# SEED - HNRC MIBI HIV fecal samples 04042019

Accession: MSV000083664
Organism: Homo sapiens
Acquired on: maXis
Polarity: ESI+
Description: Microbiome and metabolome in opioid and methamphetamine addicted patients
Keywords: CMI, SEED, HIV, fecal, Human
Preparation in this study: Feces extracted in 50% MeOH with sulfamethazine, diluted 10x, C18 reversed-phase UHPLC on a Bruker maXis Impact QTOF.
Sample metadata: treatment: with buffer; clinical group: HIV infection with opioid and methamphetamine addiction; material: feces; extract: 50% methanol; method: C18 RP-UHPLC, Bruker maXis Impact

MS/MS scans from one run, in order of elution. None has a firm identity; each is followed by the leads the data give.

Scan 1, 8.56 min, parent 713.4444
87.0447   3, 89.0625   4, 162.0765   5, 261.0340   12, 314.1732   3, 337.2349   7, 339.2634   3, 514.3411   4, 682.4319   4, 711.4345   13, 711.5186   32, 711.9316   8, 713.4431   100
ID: Ion formula probably C36H66NaO12+. Another ion of the same compound would help confirm this.

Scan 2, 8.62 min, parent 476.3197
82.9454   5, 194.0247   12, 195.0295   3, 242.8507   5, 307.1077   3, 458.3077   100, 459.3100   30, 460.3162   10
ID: Ion formula probably C28H46NO3S+. (p = 0.53).
Peak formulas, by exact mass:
  458.3077 C28H44NO2S+ (H2O lost)

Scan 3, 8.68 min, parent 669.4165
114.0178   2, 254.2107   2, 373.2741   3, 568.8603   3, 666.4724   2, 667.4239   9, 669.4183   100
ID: Ion formula probably C34H62NaO11+. Another ion of the same compound would help confirm this.
